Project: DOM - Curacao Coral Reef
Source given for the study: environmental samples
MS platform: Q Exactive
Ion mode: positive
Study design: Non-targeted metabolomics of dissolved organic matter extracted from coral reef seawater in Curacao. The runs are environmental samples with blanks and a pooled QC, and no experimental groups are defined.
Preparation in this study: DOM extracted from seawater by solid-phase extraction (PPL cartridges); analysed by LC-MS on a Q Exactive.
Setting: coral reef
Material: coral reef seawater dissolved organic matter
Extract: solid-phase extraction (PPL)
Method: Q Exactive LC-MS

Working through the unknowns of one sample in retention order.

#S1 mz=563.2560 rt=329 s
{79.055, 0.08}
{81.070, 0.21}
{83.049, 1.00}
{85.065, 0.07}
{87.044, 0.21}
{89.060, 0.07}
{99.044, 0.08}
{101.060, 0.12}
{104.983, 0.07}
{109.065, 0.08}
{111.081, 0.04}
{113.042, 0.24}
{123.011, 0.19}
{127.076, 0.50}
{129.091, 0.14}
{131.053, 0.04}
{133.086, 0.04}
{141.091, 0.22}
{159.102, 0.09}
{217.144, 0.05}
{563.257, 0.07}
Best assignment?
Low-mass fragments fit 159.102 C8H15O3+, 141.091 C8H13O2+, 129.091 C7H13O2+, 127.076 C7H11O2+, 109.065 C7H9O+, 101.060 C5H9O2+, 99.044 C5H7O2+, 89.060 C4H9O2+, 87.044 C4H7O2+, 85.065 C5H9O+, 83.049 C5H7O+, 81.070 C6H9+, 79.055 C6H7+. Ranked ion formulas (unconfirmed): C23H47O11S2+ 0.12.

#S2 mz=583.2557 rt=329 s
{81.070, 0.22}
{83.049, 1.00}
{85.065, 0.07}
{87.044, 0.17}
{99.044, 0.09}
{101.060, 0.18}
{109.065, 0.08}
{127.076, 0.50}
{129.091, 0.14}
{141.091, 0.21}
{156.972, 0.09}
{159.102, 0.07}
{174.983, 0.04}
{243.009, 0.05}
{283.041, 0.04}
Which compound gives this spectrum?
Low-mass fragments fit 159.102 C8H15O3+, 141.091 C8H13O2+, 129.091 C7H13O2+, 127.076 C7H11O2+, 109.065 C7H9O+, 101.060 C5H9O2+, 99.044 C5H7O2+, 87.044 C4H7O2+, 85.065 C5H9O+, 83.049 C5H7O+, 81.070 C6H9+. Ranked ion formulas (unconfirmed): C27H44NaO10S+ 0.30.

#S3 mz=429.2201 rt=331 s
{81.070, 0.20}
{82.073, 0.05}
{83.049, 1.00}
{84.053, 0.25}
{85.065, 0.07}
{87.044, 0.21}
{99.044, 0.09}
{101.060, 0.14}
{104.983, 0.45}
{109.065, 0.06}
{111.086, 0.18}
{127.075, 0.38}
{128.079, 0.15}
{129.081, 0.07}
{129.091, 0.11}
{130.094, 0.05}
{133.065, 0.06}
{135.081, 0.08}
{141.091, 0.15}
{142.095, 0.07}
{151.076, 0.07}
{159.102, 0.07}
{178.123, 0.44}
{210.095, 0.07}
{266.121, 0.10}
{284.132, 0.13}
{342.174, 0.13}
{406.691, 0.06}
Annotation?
Low-mass fragments fit 159.102 C8H15O3+, 141.091 C8H13O2+, 135.081 C9H11O+, 129.091 C7H13O2+, 127.075 C7H11O2+, 109.065 C7H9O+, 101.060 C5H9O2+, 99.044 C5H7O2+, 87.044 C4H7O2+, 85.065 C5H9O+, 83.049 C5H7O+, 81.070 C6H9+.

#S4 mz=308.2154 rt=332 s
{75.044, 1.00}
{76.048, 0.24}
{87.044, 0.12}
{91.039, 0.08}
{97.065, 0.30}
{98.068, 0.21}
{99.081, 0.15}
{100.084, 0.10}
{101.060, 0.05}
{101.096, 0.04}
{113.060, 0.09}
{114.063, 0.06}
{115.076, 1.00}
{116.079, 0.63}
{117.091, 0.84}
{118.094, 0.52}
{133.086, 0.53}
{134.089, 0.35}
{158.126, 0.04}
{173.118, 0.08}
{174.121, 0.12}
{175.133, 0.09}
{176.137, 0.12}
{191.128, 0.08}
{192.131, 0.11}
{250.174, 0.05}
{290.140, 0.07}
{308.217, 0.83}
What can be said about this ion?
Best ion formula, uncertain: C15H31O6+. The selected precursor is its M+1 isotope peak. Confidence 0.85.

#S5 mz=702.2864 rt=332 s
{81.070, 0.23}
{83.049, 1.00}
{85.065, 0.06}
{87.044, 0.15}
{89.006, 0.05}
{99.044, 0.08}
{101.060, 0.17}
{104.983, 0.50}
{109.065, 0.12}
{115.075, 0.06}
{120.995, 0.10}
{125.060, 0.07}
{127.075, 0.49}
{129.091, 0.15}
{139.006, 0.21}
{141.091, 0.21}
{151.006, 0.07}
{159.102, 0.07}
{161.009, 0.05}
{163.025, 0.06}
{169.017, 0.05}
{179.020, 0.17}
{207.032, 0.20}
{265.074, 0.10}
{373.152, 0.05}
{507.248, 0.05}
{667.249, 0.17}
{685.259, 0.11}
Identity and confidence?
Mass differences fit NH3 to 685.259, H2O + NH3 to 667.249. Low-mass fragments fit 159.102 C8H15O3+, 141.091 C8H13O2+, 129.091 C7H13O2+, 127.075 C7H11O2+, 125.060 C7H9O2+, 115.075 C6H11O2+, 109.065 C7H9O+, 101.060 C5H9O2+, 99.044 C5H7O2+, 87.044 C4H7O2+, 85.065 C5H9O+, 83.049 C5H7O+, 81.070 C6H9+.

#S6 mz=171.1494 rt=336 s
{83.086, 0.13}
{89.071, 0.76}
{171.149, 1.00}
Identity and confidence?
Ion C9H19N2O+, likely [M+H]+ of C9H18N2O; structure open. Confidence 0.93.
Peaks:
  m/z 83.086 C6H11+ (C3H8N2O lost)
  m/z 89.071 C3H9N2O+ (C6H10 lost)
  m/z 171.149 precursor
Possible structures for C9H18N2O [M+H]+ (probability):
  2-amino-N-cyclohexylpropanamide, CC(N)C(=O)NC1CCCCC1, p=0.08
  2-(methylamino)-N-(1-methylcyclopentyl)acetamide, CNCC(=O)NC1(C)CCCC1, p=0.04
  1-Cyclohexyl-3-ethylurea, CCNC(=O)NC1CCCCC1, p=0.04
  something else, p=0.84

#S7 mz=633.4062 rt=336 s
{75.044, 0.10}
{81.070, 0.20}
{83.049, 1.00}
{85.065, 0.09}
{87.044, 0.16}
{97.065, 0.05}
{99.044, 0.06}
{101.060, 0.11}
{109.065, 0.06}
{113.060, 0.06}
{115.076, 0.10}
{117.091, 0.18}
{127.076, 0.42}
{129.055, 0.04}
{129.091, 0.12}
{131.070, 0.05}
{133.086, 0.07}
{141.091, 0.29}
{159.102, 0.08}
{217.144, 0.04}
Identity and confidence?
Best ion formula, uncertain: C29H61O14+. Confidence 0.51.
Peaks:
  m/z 75.044 C3H7O2+
  m/z 81.070 C6H9+
  m/z 83.049 C5H7O+
  m/z 85.065 C5H9O+
  m/z 87.044 C4H7O2+
  m/z 97.065 C6H9O+
  m/z 99.044 C5H7O2+
  m/z 101.060 C5H9O2+
  m/z 109.065 C7H9O+
  m/z 113.060 C6H9O2+
  m/z 115.076 C6H11O2+
  m/z 117.091 C6H13O2+
  m/z 127.076 C7H11O2+
  m/z 129.055 C6H9O3+
  m/z 129.091 C7H13O2+
  m/z 131.070 C6H11O3+
  m/z 133.086 C6H13O3+
  m/z 141.091 C8H13O2+
  m/z 159.102 C8H15O3+
  m/z 217.144 C11H21O4+

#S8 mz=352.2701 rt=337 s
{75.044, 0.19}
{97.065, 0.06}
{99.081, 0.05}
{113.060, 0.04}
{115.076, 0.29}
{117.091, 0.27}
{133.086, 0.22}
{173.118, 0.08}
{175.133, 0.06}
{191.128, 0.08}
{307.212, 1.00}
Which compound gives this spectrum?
Best ion formula, uncertain: C17H38NO6+. Confidence 0.84.
Peaks:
  m/z 75.044 C3H7O2+
  m/z 97.065 C6H9O+
  m/z 99.081 C6H11O+
  m/z 113.060 C6H9O2+
  m/z 115.076 C6H11O2+
  m/z 117.091 C6H13O2+
  m/z 133.086 C6H13O3+
  m/z 173.118 C9H17O3+
  m/z 175.133 C9H19O3+
  m/z 191.128 C9H19O4+
  m/z 307.212 C15H31O6+ (C2H7N lost)

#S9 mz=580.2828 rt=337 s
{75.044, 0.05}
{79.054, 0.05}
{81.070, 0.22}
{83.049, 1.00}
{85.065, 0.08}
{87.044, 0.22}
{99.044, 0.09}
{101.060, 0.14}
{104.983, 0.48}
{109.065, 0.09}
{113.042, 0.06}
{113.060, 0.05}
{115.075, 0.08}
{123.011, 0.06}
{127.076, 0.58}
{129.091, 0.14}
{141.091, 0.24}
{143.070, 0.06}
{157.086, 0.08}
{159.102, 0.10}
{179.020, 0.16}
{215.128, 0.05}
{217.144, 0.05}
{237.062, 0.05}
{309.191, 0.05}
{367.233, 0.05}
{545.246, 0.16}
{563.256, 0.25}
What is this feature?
Mass differences fit NH3 to 563.256, H2O + NH3 to 545.246. Low-mass fragments fit 159.102 C8H15O3+, 157.086 C8H13O3+, 143.070 C7H11O3+, 141.091 C8H13O2+, 129.091 C7H13O2+, 127.076 C7H11O2+, 115.075 C6H11O2+, 113.060 C6H9O2+, 109.065 C7H9O+, 101.060 C5H9O2+, 99.044 C5H7O2+, 87.044 C4H7O2+, 85.065 C5H9O+, 83.049 C5H7O+, 81.070 C6H9+, 75.044 C3H7O2+.

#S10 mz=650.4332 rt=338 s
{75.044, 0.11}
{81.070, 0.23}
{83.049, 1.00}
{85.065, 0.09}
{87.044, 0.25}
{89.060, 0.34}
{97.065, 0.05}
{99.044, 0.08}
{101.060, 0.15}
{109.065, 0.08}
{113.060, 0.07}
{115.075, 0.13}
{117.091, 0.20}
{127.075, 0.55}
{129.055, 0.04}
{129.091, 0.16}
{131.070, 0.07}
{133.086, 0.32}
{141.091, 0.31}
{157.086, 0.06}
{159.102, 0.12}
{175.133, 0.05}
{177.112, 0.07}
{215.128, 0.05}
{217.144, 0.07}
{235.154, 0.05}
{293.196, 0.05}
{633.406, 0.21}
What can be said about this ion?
Ion C29H64NO14+, likely [M+NH4]+ of C29H60O14; structure open. Confidence 0.79.
Peaks:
  m/z 75.044 C3H7O2+
  m/z 81.070 C6H9+
  m/z 83.049 C5H7O+
  m/z 85.065 C5H9O+
  m/z 87.044 C4H7O2+
  m/z 89.060 C4H9O2+
  m/z 97.065 C6H9O+
  m/z 99.044 C5H7O2+
  m/z 101.060 C5H9O2+
  m/z 109.065 C7H9O+
  m/z 113.060 C6H9O2+
  m/z 115.075 C6H11O2+
  m/z 117.091 C6H13O2+
  m/z 127.075 C7H11O2+
  m/z 129.055 C6H9O3+
  m/z 129.091 C7H13O2+
  m/z 131.070 C6H11O3+
  m/z 133.086 C6H13O3+
  m/z 141.091 C8H13O2+
  m/z 157.086 C8H13O3+
  m/z 159.102 C8H15O3+
  m/z 175.133 C9H19O3+
  m/z 177.112 C8H17O4+
  m/z 215.128 C11H19O4+
  m/z 217.144 C11H21O4+
  m/z 235.154 C11H23O5+
  m/z 293.196 C14H29O6+
  m/z 633.406 C29H61O14+ (NH3 lost)

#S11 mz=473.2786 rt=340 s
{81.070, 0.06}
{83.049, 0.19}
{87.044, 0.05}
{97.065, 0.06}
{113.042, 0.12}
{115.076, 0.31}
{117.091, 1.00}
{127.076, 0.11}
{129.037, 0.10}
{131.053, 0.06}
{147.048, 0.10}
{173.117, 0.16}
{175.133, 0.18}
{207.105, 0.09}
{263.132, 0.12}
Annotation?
Low-mass fragments fit 173.117 C9H17O3+, 127.076 C7H11O2+, 117.091 C6H13O2+, 115.076 C6H11O2+, 97.065 C6H9O+, 87.044 C4H7O2+, 83.049 C5H7O+, 81.070 C6H9+.

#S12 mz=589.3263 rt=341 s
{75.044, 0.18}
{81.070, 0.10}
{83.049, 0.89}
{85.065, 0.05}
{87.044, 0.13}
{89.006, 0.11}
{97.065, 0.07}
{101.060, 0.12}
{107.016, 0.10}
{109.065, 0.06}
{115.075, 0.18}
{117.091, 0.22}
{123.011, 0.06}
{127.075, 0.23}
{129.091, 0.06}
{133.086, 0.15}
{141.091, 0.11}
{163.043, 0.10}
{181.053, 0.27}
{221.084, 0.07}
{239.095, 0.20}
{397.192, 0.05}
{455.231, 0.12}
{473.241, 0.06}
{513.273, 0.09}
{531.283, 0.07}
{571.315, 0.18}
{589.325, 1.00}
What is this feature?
Mass differences fit H2O to 571.315. Low-mass fragments fit 141.091 C8H13O2+, 133.086 C6H13O3+, 129.091 C7H13O2+, 127.075 C7H11O2+, 117.091 C6H13O2+, 115.075 C6H11O2+, 109.065 C7H9O+, 101.060 C5H9O2+, 97.065 C6H9O+, 87.044 C4H7O2+, 85.065 C5H9O+, 83.049 C5H7O+, 81.070 C6H9+, 75.044 C3H7O2+. Commonly read as 133.086 (polyethylene glycol unit), though other structures fit. Ranked ion formulas (unconfirmed): C26H53O12S+ 0.21.

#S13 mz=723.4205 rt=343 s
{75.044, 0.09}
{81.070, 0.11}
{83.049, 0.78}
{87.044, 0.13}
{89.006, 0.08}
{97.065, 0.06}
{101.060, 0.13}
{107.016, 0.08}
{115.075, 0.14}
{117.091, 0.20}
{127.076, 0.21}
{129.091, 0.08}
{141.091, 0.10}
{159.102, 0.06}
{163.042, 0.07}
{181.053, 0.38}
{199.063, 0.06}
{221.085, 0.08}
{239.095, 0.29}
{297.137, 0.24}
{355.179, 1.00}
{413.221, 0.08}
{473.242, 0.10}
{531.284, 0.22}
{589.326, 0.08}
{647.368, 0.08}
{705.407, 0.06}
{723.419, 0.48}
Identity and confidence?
Ranked ion formulas (unconfirmed): C32H67O15S+ 0.59; C39H60N2NaO9+ 0.32; C41H59N2O9+ 0.09. Top candidate: [M+H]+ of C32H66O15S. If C32H67O15S+: assigned ions: 705.407 C32H65O14S+, 647.368 C29H59O13S+, 589.326 C26H53O12S+, 531.284 C23H47O11S+, 473.242 C20H41O10S+, 413.221 C18H37O8S+, 355.179 C15H31O7S+, 297.137 C12H25O6S+, 239.095 C9H19O5S+, 221.085 C9H17O4S+, 199.063 C6H15O5S+, 181.053 C6H13O4S+, 163.042 C6H11O3S+, 159.102 C8H15O3+, 141.091 C8H13O2+, 129.091 C7H13O2+, 127.076 C7H11O2+, 117.091 C6H13O2+, 115.075 C6H11O2+, 107.016 C3H7O2S+, 101.060 C5H9O2+, 97.065 C6H9O+, 89.006 C3H5OS+, 87.044 C4H7O2+, 83.049 C5H7O+, 81.070 C6H9+, 75.044 C3H7O2+.

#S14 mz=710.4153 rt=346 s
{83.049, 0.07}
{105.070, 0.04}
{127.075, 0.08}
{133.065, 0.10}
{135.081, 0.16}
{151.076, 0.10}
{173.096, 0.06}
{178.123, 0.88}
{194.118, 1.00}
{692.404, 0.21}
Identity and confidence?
Mass differences fit H2O to 692.404. Low-mass fragments fit 135.081 C9H11O+, 127.075 C7H11O2+, 83.049 C5H7O+. Ranked ion formulas (unconfirmed): C30H64NO17+ 0.50; C34H64NO12S+ 0.44.

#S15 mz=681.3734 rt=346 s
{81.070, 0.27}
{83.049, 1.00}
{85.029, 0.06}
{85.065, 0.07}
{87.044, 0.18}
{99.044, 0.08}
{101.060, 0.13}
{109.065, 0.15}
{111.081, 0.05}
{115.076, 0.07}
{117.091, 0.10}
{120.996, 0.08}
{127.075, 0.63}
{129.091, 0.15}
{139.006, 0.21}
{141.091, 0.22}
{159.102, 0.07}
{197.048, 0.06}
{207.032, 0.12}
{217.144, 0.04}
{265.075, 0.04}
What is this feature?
Low-mass fragments fit 159.102 C8H15O3+, 141.091 C8H13O2+, 129.091 C7H13O2+, 127.075 C7H11O2+, 117.091 C6H13O2+, 115.076 C6H11O2+, 109.065 C7H9O+, 101.060 C5H9O2+, 99.044 C5H7O2+, 87.044 C4H7O2+, 85.065 C5H9O+, 85.029 C4H5O2+, 83.049 C5H7O+, 81.070 C6H9+.
